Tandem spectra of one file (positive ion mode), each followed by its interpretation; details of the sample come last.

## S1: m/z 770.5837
peaks = [(753.5654, 6), (752.5663, 16, "C43H78NO9+ (loss of H2O)"), (592.5197, 10), (591.5154, 50), (590.5131, 100, "C37H68NO4+ (loss of C6H12O6)"), (574.5088, 7), (573.5047, 27), (572.5027, 48, "C37H66NO3+ (loss of C6H14O7)"), (554.4937, 8), (292.2635, 13, "C19H34NO+"), (281.2653, 11), (280.2629, 46, "C18H34NO+"), (275.2373, 15, "C19H31O+"), (274.2541, 6), (257.2246, 6, "C19H29+"), (173.1542, 6, "C10H21O2+"), (115.1121, 6, "C7H15O+"), (109.0992, 6)]
Best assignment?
Probably HexCer 37:3;O4, C43H79NO10, as [M+H]+. tR 631 s.

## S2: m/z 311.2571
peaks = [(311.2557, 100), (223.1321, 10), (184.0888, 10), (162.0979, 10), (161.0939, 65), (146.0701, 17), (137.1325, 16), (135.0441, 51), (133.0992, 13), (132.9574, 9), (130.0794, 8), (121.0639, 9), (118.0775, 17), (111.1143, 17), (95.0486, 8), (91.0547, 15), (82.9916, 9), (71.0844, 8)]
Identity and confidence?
By mass alone: 137.1325 C10H17+, 91.0547 C7H7+, 71.0844 C5H11+. Possible markers: 91.0547 (benzyl or tropylium). tR 613 s.

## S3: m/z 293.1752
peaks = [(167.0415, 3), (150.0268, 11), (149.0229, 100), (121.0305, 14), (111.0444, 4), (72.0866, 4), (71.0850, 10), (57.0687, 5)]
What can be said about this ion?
Ion C15H26NaO4+, likely [M+Na]+ of C15H26O4; structure open. tR 577 s.

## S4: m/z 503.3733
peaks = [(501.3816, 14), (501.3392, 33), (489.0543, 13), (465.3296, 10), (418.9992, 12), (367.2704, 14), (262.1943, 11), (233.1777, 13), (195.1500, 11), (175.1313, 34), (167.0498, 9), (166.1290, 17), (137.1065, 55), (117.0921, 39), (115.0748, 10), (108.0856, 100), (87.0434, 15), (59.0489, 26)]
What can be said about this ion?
By mass alone: 137.1065 C8H13N2+, 87.0434 C4H7O2+, 59.0489 C3H7O+. tR 620 s.

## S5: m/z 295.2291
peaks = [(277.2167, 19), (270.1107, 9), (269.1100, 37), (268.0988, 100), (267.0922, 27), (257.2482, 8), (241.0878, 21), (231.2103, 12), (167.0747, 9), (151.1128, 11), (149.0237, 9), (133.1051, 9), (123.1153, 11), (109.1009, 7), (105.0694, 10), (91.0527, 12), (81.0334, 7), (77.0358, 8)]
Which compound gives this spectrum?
Tentative composition C18H31O3+. Some main peaks are unassigned, so the spectrum may be mixed. tR 551 s.

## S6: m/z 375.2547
peaks = [(375.2498, 100, "C23H35O4+ precursor"), (311.2683, 6), (293.2205, 7), (269.9908, 7), (251.1838, 6), (250.1750, 6), (227.1994, 81, "C14H27O2+ (loss of C9H8O2)"), (171.1181, 8), (159.1157, 17, "C12H15+"), (157.0999, 29, "C12H13+"), (153.0707, 7), (142.0759, 10), (107.0844, 10, "C8H11+"), (95.0840, 10), (93.0716, 7), (91.0550, 7, "C7H7+"), (87.0441, 7, "C4H7O2+"), (69.0696, 7, "C5H9+")]
Annotation?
Ion formula C23H35O4+; adduct and structure open. This scan alone may not settle the call. tR 591 s.

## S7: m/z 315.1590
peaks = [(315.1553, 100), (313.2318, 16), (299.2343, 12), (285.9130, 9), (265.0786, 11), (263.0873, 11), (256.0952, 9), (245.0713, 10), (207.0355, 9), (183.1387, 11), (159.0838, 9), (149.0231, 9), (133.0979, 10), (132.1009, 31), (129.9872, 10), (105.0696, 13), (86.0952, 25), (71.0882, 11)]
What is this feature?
By mass alone: 105.0696 C8H9+, 86.0952 C5H12N+. Possible markers: 86.0952 (leucine or isoleucine immonium). tR 571 s.

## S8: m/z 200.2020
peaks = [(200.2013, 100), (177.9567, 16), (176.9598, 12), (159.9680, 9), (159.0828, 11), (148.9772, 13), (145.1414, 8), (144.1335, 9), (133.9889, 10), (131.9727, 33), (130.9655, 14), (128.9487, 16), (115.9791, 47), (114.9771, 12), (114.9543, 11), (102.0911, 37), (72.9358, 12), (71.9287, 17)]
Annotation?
Tentative composition C12H26NO+. This scan alone may not settle the call. Some main peaks are unassigned, so the spectrum may be mixed. tR 549 s.

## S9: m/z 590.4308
peaks = [(590.4244, 100, "C31H60NO9+ precursor"), (574.4042, 23), (573.3993, 65, "C31H57O9+ (loss of NH3)"), (529.3805, 8), (447.2478, 9), (442.3250, 10), (427.3062, 7, "C24H43O6+ (loss of C7H17NO3)"), (312.2646, 9), (311.2592, 14), (301.1412, 13, "C18H21O4+"), (247.2048, 7, "C17H27O+"), (203.0918, 8, "C9H15O5+"), (177.1133, 8), (149.0945, 12, "C10H13O+"), (122.0695, 8), (89.0588, 22), (85.1006, 8, "C6H13+"), (57.0717, 8)]
Annotation?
Tentative composition C31H60NO9+. This scan alone may not settle the call. tR 610 s.

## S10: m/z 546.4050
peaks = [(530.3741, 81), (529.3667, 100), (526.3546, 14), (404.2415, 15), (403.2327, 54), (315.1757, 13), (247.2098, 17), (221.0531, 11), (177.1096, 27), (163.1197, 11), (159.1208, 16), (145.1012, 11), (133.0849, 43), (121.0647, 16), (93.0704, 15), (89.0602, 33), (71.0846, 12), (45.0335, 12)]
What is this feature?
Tentative composition C29H56NO8+. tR 604 s.

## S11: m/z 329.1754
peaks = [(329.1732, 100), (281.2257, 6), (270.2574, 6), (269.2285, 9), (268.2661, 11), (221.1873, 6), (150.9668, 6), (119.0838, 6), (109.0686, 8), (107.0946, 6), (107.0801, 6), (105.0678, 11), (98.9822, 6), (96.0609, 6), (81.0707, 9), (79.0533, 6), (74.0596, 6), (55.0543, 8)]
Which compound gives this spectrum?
Ion formula C18H26NaO4+; adduct and structure open. Another ion of the same compound would help confirm this. tR 588 s.

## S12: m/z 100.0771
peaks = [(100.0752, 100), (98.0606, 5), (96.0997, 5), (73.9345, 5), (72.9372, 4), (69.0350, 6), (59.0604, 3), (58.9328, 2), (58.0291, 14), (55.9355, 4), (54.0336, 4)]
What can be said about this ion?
Ion formula C5H10NO+; adduct and structure open. tR 586 s.

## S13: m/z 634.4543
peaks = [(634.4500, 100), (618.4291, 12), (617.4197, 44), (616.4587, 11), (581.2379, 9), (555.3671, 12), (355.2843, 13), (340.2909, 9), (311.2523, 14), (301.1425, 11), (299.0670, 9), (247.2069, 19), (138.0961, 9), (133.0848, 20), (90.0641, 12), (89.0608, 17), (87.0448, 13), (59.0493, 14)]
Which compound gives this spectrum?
Tentative composition C33H64NO10+. This scan alone may not settle the call. tR 616 s.

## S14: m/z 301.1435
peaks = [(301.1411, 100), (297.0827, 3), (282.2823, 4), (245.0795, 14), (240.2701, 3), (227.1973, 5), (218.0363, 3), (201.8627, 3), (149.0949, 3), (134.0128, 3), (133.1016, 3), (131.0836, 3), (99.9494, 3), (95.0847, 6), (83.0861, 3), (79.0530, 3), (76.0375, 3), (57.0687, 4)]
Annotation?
Tentative composition C16H22NaO4+. tR 545 s.

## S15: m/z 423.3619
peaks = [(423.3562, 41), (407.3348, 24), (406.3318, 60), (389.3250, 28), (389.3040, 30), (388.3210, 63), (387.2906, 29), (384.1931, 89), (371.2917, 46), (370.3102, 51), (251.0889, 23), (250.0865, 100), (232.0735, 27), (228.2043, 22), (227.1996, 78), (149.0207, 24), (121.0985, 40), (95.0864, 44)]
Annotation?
Mass differences fit NH3 to 406.3318, H2O + NH3 to 388.3210. tR 605 s.

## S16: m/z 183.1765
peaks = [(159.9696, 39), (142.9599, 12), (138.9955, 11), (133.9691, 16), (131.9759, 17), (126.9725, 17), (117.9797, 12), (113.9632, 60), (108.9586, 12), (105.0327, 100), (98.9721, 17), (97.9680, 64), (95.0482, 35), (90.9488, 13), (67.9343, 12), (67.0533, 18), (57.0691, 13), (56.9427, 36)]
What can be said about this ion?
Tentative composition C12H23O+. This spectrum alone may not be enough to confirm it. Some main peaks are unassigned, so the spectrum may be mixed. tR 561 s.

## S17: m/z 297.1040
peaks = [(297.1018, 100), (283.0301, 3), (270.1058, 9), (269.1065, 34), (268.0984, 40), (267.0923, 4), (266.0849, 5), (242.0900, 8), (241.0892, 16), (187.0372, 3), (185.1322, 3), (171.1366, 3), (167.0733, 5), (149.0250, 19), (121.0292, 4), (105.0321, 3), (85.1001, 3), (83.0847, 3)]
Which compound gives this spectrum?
Mass differences fit CO to 269.1065. By mass alone: 85.1001 C6H13+, 83.0847 C6H11+. Candidate ion formulas, none certain: C12H17N4O3S+ (score 0.29, explains 68%); C20H13N2O+ (score 0.21, explains 58%). tR 536 s.

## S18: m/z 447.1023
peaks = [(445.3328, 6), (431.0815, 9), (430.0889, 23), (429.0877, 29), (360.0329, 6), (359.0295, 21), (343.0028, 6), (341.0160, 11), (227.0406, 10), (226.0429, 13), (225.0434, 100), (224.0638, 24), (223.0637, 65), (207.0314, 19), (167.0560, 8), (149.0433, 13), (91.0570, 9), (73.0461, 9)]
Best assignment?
Likely siloxane background ion. tR 624 s.

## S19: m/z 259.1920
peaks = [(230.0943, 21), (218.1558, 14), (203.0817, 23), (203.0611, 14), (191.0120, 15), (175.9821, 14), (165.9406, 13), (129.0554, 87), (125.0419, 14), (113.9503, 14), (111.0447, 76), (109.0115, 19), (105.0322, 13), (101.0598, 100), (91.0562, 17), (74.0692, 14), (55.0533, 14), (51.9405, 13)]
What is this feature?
Tentatively dibutyladipate, CCCCOC(=O)CCCCC(=O)OCCCC (C14H26O4, [M+H]+). tR 531 s.

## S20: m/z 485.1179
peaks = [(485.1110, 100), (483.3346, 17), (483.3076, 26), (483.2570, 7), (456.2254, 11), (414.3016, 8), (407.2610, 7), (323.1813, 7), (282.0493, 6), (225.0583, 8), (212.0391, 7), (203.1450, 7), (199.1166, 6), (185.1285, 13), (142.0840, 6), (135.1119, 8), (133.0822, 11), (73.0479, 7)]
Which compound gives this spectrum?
Tentative composition C23H21F3N2NaO3S+. Another ion of the same compound would help confirm this. tR 595 s.

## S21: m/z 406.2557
peaks = [(406.2521, 100, "C30H32N+ precursor"), (391.2206, 4), (390.2210, 15, "C29H28N+ (loss of CH4)"), (375.1961, 2), (210.1278, 2), (197.1142, 8), (196.1125, 63, "C14H14N+"), (194.1000, 2), (181.0894, 4), (180.0855, 2), (179.0847, 3, "C14H11+"), (120.0874, 2), (119.0845, 11, "C9H11+ (piece *C(C)(C)c1ccccc1)"), (118.0665, 2), (103.0539, 3, "C8H7+"), (91.0545, 12, "C7H7+"), (89.0588, 2)]
Best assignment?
Likely diAMS, CC(C)(c1ccccc1)c1ccc(Nc2ccc(C(C)(C)c3ccccc3)cc2)cc1 (C30H31N, [M+H]+). tR 630 s.
Candidates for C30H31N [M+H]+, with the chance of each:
diAMS, CC(C)(c1ccccc1)c1ccc(Nc2ccc(C(C)(C)c3ccccc3)cc2)cc1 80%
none of these 20%

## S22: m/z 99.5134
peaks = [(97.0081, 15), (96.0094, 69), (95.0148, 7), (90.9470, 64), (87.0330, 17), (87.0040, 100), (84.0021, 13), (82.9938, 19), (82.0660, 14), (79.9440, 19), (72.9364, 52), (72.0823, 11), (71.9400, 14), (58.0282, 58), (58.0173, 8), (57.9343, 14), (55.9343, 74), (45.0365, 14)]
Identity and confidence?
Unknown. tR 559 s.

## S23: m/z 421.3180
peaks = [(419.2730, 9), (406.3270, 3), (390.3051, 4), (389.3026, 4), (388.3188, 8), (371.2924, 7), (353.2759, 3), (251.0438, 11), (228.2017, 17), (227.1997, 100, "C14H27O2+ (loss of C8H18O5)"), (149.0199, 3), (135.1160, 4, "C10H15+"), (133.0836, 4), (105.0697, 4), (95.0866, 7), (69.0692, 4), (57.0703, 5, "C4H9+")]
Annotation?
Tentative composition C22H45O7+. This scan alone may not settle the call. tR 600 s.
Candidates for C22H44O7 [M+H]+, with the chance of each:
CCCCCCCCCCCC(=O)OCCOCCOCCOCCOCCO 27%
none of these 73%

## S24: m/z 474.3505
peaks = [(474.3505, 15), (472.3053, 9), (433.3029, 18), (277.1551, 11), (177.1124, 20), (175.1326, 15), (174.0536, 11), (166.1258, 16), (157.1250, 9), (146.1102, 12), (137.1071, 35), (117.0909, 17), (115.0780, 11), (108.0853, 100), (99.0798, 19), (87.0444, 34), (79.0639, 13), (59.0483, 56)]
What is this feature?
By mass alone: 137.1071 C8H13N2+, 87.0444 C4H7O2+, 59.0483 C3H7O+. tR 606 s.

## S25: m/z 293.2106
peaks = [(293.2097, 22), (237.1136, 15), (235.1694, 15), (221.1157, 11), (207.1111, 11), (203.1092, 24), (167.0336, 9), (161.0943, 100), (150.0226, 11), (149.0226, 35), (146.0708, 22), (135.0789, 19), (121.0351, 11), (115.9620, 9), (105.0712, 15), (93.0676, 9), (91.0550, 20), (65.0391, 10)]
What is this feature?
By mass alone: 91.0550 C7H7+, 65.0391 C5H5+. Possible markers: 91.0550 (benzyl or tropylium). tR 523 s.

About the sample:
Acquired on: Xevo G2 Q-Tof
Run details: run type: medium control; treatment: alanine
Study: Stachybotrys at
